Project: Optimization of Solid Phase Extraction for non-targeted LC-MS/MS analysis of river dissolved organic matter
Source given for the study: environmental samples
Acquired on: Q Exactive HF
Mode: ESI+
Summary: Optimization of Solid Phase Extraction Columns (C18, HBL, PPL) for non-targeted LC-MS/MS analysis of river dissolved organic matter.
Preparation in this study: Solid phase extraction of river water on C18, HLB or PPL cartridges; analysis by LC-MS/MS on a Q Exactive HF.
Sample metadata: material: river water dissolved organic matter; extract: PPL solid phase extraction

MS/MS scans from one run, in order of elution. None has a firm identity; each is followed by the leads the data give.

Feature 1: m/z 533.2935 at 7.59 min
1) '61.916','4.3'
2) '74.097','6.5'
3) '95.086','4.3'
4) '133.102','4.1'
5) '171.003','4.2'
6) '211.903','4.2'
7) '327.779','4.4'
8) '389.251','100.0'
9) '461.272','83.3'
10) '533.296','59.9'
Ion C24H46NaO11+, likely [M+Na]+ of C24H46O11; structure open.
Annotated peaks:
533.296: C24H46NaO11+ precursor
461.272: C21H42NaO9+ (loss of C3H4O2)
389.251: C18H38NaO7+
133.102: C10H13+
95.086: C7H11+

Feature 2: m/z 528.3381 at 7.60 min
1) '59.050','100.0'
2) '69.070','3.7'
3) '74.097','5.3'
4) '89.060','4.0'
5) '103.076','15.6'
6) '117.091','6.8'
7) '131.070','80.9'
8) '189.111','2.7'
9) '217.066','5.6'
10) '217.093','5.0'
Ion C24H50NO11+, likely [M+NH4]+ of C24H46O11; structure open.
Annotated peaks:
217.066: C16H9O+
131.070: C6H11O3+
117.091: C6H13O2+
103.076: C5H11O2+
59.050: C3H7O+

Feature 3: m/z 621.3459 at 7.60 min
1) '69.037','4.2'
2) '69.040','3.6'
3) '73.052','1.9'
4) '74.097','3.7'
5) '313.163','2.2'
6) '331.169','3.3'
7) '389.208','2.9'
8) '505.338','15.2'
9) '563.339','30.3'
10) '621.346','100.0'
Ion formula probably C28H54NaO13+.
Annotated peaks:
621.346: C28H54NaO13+ precursor
563.339: C26H52NaO11+ (loss of C2H2O2)
505.338: C26H49O9+
331.169: C23H23O2+
313.163: C14H26NaO6+
Possible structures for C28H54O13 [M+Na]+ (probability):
CCCCCCCCOCCOCCOCCOCCOCCOCCOCCOCCOC(=O)COCC(=O)O (in silico) (15%)
other (85%)

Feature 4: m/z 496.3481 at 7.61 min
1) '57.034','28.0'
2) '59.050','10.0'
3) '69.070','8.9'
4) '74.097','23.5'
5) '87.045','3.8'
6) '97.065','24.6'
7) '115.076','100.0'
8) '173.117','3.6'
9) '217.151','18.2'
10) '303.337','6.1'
Ion formula probably C24H50NO9+.
Annotated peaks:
115.076: C6H11O2+
97.065: C6H9O+
69.070: C5H9+
59.050: C3H7O+
57.034: C3H5O+

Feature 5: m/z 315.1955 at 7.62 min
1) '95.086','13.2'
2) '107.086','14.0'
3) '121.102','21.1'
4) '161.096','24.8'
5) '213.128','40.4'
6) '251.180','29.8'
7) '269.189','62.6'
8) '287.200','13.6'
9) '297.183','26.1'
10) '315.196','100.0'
Ion C20H27O3+, likely [M+H]+ of C20H26O3; structure open. Likely class: Prenol lipids.
Annotated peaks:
315.196: C20H27O3+ precursor
287.200: C19H27O2+ (loss of CO)
251.180: C19H23+ (loss of CH2O2 + H2O)
213.128: C15H17O+
161.096: C11H13O+
121.102: C9H13+
107.086: C8H11+
95.086: C7H11+

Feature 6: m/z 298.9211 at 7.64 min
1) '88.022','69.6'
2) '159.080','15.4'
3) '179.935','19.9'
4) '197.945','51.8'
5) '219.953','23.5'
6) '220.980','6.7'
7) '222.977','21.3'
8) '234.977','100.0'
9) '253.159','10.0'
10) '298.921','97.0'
Likely inorganic or metal-containing ion.

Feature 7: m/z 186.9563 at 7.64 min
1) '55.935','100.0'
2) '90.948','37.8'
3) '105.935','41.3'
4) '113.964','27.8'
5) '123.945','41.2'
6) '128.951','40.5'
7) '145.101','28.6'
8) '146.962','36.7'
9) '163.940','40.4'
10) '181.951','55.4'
Likely inorganic or metal-containing ion.

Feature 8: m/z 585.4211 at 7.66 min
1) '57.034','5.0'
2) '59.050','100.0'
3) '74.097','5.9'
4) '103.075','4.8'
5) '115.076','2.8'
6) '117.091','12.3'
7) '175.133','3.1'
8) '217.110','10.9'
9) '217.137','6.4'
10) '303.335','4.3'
Ion formula probably C29H61O11+. Likely class: Organooxygen compounds.
Annotated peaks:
117.091: C6H13O2+
103.075: C5H11O2+
59.050: C3H7O+
57.034: C3H5O+

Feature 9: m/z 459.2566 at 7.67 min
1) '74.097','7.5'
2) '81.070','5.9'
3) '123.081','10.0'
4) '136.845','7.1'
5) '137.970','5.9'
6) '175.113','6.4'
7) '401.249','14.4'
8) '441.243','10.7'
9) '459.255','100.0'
Ion formula probably C21H40NaO9+. This ion alone may not settle the call.

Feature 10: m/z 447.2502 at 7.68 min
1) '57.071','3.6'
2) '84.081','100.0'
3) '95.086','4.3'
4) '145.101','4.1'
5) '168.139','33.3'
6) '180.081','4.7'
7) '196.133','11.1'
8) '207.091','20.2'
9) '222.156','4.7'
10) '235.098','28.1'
Likely CCCCC(=O)NC1(C(=O)NCc2ccc(-c3ccccc3-c3nn[nH]n3)cc2)CCCC1 (C25H30N6O2, [M+H]+). Likely class: Benzene and substituted derivatives.
Annotated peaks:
235.098: C14H11N4+
196.133: C11H18NO2+
180.081: C13H10N+
168.139: C10H18NO+
145.101: C11H13+
95.086: C7H11+
84.081: C5H10N+
Possible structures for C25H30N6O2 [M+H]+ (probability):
CCCCC(=O)NC1(C(=O)NCc2ccc(-c3ccccc3-c3nn[nH]n3)cc2)CCCC1 (75%)
other (25%)

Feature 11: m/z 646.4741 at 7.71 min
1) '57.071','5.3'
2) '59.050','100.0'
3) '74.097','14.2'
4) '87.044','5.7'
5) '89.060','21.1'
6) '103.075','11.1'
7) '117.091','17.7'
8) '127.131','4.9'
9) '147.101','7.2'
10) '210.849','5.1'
Ion C31H68NO12+, likely [M+NH4]+ of C31H64O12; structure open. Likely class: Organooxygen compounds.
Annotated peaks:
147.101: C7H15O3+
117.091: C6H13O2+
103.075: C5H11O2+
89.060: C4H9O2+
87.044: C4H7O2+
59.050: C3H7O+
57.071: C4H9+

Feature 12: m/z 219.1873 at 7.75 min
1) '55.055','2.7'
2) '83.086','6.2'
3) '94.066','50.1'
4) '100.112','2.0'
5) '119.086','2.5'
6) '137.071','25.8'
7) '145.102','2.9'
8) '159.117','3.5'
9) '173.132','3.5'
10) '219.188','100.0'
Fragments with one fitting formula: 173.132 C13H17+, 159.117 C12H15+, 145.102 C11H13+, 94.066 C6H8N+, 83.086 C6H11+. No confident formula. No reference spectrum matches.

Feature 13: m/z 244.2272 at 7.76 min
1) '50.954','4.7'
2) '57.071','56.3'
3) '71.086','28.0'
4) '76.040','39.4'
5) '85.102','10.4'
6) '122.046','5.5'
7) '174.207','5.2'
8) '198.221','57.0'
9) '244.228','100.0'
[M+H]+ of C14H29NO2; probably 2-(dodecylamino)acetic acid, CCCCCCCCCCCCNCC(=O)O or a near isomer. Likely class: Carboxylic acids and derivatives.
Annotated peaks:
244.228: C14H30NO2+ precursor
198.221: C13H28N+ (loss of CH2O2)
85.102: C6H13+
76.040: C2H6NO2+
71.086: C5H11+
57.071: C4H9+
Possible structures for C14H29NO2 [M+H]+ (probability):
2-(dodecylamino)acetic acid, CCCCCCCCCCCCNCC(=O)O (82%)
other (18%)

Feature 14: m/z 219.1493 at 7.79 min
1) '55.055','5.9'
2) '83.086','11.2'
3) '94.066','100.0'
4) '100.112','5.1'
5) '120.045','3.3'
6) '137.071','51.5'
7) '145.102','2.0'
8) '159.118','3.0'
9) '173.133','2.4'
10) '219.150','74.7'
Likely 1-cyclohexyl-3-phenylurea, O=C(Nc1ccccc1)NC1CCCCC1 (C13H18N2O, [M+H]+). Likely class: Benzene and substituted derivatives.
Annotated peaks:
219.150: C13H19N2O+ precursor
137.071: C7H9N2O+ (loss of C6H10)
100.112: C6H14N+
94.066: C6H8N+
83.086: C6H11+
55.055: C4H7+
Possible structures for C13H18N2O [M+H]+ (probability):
1-cyclohexyl-3-phenylurea, O=C(Nc1ccccc1)NC1CCCCC1 (75%)
other (25%)

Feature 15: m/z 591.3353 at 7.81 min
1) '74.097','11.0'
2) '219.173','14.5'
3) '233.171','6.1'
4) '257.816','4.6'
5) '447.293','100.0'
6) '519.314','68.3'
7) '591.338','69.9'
Ion C27H52NaO12+, likely [M+Na]+ of C27H52O12; structure open. This ion alone may not settle the call.
Annotated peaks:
591.338: C27H52NaO12+ precursor
519.314: C24H48NaO10+ (loss of C3H4O2)
447.293: C21H44NaO8+
219.173: C13H24NaO+

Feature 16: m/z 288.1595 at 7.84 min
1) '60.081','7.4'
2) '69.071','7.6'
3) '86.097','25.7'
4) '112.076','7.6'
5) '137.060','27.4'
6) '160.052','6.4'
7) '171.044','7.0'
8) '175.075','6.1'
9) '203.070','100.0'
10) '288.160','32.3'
Tentatively Feruperin, COc1cc(C=CC=CC(=O)N2CCCCC2)ccc1O (C17H21NO3, [M+H]+). Likely class: Phenols.
Annotated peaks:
288.160: C17H22NO3+ precursor
203.070: C12H11O3+ (loss of C5H11N)
175.075: C11H11O2+
171.044: C11H7O2+
137.060: C8H9O2+
112.076: C6H10NO+
86.097: C5H12N+
69.071: C5H9+
60.081: C3H10N+
Possible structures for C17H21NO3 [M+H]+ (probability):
Feruperin, COc1cc(C=CC=CC(=O)N2CCCCC2)ccc1O (61%)
COc1ccc(C=CC=CC(=O)N2CCCCC2)cc1O (in silico) (3%)
other (36%)

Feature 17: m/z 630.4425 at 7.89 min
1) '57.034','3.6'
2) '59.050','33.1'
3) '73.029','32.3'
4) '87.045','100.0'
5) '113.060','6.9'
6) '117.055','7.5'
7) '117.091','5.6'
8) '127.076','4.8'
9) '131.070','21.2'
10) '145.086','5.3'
Ion C30H64NO12+, likely [M+NH4]+ of C30H60O12; structure open.
Annotated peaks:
145.086: C7H13O3+
131.070: C6H11O3+
127.076: C7H11O2+
117.091: C6H13O2+
117.055: C5H9O3+
113.060: C6H9O2+
87.045: C4H7O2+
73.029: C3H5O2+
59.050: C3H7O+
Possible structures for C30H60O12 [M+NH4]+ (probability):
CC(O)COC(C)COC(C)COC(C)COC(C)COC(C)COC(C)COC(C)COC(C)COCCC(=O)O (6%)
CCCCCCCCOCCOCCOCCOCCOCCOCCOCCOCCOCCOCCC(=O)OC (5%)
other (89%)

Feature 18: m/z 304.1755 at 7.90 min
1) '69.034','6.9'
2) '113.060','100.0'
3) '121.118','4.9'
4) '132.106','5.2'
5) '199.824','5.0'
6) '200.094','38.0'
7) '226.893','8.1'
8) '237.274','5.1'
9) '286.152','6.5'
Likely C=C(C)C(=O)OCCOCCOCCOC(=O)C(=C)C (C14H22O6, [M+NH4]+). Likely class: Carboxylic acids and derivatives.
Annotated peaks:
113.060: C6H9O2+
69.034: C4H5O+
Possible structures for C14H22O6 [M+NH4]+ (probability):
C=C(C)C(=O)OCCOCCOCCOC(=O)C(=C)C (70%)
other (30%)

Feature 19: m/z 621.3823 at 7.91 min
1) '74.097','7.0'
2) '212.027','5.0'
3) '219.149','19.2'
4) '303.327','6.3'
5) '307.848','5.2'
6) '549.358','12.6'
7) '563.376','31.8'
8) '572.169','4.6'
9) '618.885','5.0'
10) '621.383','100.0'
Ion formula probably C29H58NaO12+. This ion alone may not settle the call.

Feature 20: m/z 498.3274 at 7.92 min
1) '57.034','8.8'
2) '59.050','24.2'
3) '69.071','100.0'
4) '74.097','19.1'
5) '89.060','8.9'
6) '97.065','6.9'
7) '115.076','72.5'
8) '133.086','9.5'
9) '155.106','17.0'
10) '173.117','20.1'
Ion formula probably C23H48NO10+.
Annotated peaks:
173.117: C9H17O3+
155.106: C9H15O2+
133.086: C6H13O3+
115.076: C6H11O2+
97.065: C6H9O+
89.060: C4H9O2+
69.071: C5H9+
59.050: C3H7O+
57.034: C3H5O+

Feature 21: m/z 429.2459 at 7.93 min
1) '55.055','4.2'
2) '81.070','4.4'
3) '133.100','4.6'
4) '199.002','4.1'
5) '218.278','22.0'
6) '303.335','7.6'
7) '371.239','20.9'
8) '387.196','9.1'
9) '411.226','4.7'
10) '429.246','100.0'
Fragments with one fitting formula: 81.070 C6H9+. No confident formula. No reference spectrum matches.

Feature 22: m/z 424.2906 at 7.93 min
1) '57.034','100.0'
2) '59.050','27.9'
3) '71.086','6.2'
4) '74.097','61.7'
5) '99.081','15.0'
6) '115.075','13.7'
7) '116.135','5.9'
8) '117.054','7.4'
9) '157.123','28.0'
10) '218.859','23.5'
Ion formula probably C20H42NO8+.
Annotated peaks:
157.123: C9H17O2+
117.054: C5H9O3+
115.075: C6H11O2+
99.081: C6H11O+
71.086: C5H11+
59.050: C3H7O+
57.034: C3H5O+

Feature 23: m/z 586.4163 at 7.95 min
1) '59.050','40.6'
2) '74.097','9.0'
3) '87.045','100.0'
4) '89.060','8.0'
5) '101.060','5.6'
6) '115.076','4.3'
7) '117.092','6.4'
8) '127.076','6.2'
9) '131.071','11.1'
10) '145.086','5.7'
Ion formula probably C28H60NO11+.
Annotated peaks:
145.086: C7H13O3+
131.071: C6H11O3+
127.076: C7H11O2+
117.092: C6H13O2+
115.076: C6H11O2+
101.060: C5H9O2+
89.060: C4H9O2+
87.045: C4H7O2+
59.050: C3H7O+

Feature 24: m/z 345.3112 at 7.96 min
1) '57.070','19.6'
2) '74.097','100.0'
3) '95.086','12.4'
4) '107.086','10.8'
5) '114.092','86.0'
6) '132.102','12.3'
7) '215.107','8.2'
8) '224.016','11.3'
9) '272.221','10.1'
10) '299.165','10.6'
Ion formula probably C19H41N2O3+.
Annotated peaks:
272.221: C15H30NO3+ (loss of C4H11N)
132.102: C6H14NO2+
114.092: C6H12NO+
107.086: C8H11+
95.086: C7H11+
74.097: C4H12N+
57.070: C4H9+

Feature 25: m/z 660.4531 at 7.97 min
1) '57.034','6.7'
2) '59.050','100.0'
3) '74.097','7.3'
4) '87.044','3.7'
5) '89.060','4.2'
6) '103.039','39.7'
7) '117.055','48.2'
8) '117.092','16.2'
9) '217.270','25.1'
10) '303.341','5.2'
Ion C31H66NO13+, likely [M+NH4]+ of C31H62O13; structure open.
Annotated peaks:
117.092: C6H13O2+
117.055: C5H9O3+
103.039: C4H7O3+
89.060: C4H9O2+
59.050: C3H7O+
57.034: C3H5O+
Possible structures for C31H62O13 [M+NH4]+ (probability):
CCCCCCCCOCCOCCOCCOCCOCCOCCOCCOCCOCCOCCOCC(=O)OC (19%)
other (81%)

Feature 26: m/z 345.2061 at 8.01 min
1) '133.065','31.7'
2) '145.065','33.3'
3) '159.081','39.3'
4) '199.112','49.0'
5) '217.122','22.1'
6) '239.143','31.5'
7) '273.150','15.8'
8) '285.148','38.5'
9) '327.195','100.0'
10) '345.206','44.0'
Ion C21H29O4+, likely [M+H]+ of C21H28O4; structure open.
Annotated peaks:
345.206: C21H29O4+ precursor
285.148: C18H21O3+ (loss of C3H8O)
273.150: C17H21O3+ (loss of C4H8O)
239.143: C17H19O+
217.122: C14H17O2+
199.112: C14H15O+
159.081: C11H11O+
145.065: C10H9O+
133.065: C9H9O+
Possible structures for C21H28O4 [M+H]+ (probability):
Methyl 15-hydroxy-7-oxodehydroabietate, COC(=O)C1(C)CCCC2(C)c3ccc(C(C)(C)O)cc3C(=O)CC12 (8%)
CC(C)c1cc2c(cc1C(=O)O)C1(C)CCCC(C)(C(=O)O)C1CC2 (7%)
CC12CCC3c4ccc(O)cc4CCC3C1C(CCC(=O)O)CC2O (4%)
CCC(C)(O)c1ccc2c(c1)C(=O)CC1C(C)(C(=O)O)CCCC21C (in silico) (3%)
other (78%)

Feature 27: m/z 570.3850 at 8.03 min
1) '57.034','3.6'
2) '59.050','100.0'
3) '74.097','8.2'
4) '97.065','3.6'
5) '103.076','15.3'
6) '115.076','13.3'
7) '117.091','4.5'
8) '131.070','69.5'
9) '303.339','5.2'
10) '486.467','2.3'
Ion formula probably C27H56NO11+.
Annotated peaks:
131.070: C6H11O3+
117.091: C6H13O2+
115.076: C6H11O2+
103.076: C5H11O2+
59.050: C3H7O+

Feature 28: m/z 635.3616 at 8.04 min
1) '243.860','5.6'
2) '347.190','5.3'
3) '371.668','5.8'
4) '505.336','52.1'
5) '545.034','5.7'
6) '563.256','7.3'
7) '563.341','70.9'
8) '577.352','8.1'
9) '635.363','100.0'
Ion formula probably C29H56NaO13+.
Annotated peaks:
635.363: C29H56NaO13+ precursor
563.341: C26H52NaO11+ (loss of C3H4O2)
Possible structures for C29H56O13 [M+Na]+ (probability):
CCCCCCCC(=O)OCCOCCOCCOCCOCCOCCOCCOCCOCCOCCC(=O)O (40%)
CCCCC(CC)C(=O)OCCOCCOCCOCCOCCOCCOCCOCCOCCOCCC(=O)O (10%)
CCCCCCCCC(=O)OCCOCCOCCOCCOCCOCCOCCOCCOCCOCC(=O)O (7%)
C=CC(=O)OCCOCCOCCOCCOCCOCCOCCOCCOCCOCCOCCOCCCC (3%)
other (40%)

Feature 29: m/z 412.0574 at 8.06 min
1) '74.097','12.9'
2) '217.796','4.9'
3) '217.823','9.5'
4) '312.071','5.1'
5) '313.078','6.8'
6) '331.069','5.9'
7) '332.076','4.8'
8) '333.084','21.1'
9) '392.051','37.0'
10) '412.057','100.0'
Likely Carboxylic acid celecoxib, NS(=O)(=O)c1ccc(-n2nc(C(F)(F)F)cc2-c2ccc(C(=O)O)cc2)cc1 (C17H12F3N3O4S, [M+H]+). Likely class: Azoles.
Annotated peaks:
412.057: C17H13F3N3O4S+ precursor
392.051: C17H12F2N3O4S+ (loss of HF)
333.084: C17H12F3N2O2+ (loss of HNO2S)
332.076: C17H11F3N2O2+•
331.069: C17H10F3N2O2+ (loss of H3NO2S)
313.078: C17H11F2N2O2+ (loss of H2FNO2S)
Possible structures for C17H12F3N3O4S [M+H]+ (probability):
Carboxylic acid celecoxib, NS(=O)(=O)c1ccc(-n2nc(C(F)(F)F)cc2-c2ccc(C(=O)O)cc2)cc1 (80%)
other (20%)

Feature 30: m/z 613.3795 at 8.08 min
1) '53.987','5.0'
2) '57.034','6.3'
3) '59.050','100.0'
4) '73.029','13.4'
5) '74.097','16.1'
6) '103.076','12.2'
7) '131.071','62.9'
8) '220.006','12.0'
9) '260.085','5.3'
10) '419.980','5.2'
Ion formula probably C29H57O13+.
Annotated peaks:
131.071: C6H11O3+
103.076: C5H11O2+
73.029: C3H5O2+
59.050: C3H7O+
57.034: C3H5O+
